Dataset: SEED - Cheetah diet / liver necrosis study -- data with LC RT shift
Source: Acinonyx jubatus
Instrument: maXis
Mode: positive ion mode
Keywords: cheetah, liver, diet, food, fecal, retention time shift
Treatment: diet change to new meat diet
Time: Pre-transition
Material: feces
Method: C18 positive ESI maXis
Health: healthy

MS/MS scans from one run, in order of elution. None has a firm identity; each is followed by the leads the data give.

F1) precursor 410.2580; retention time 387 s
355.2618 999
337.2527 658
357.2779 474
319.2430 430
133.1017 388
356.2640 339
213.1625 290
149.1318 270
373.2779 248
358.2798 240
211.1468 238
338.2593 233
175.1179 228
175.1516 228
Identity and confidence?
Fragments with one fitting formula: 149.1318 C11H17+, 133.1017 C10H13+.

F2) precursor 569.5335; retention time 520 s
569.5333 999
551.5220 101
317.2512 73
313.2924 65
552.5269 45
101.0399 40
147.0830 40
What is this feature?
Reads as inorganic or metal-containing ion. This scan alone may not settle the call.

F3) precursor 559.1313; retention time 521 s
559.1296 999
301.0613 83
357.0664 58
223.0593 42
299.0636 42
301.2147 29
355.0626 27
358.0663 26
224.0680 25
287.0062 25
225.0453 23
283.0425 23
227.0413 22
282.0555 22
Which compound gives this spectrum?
Reads as siloxane background ion. This scan alone may not settle the call.
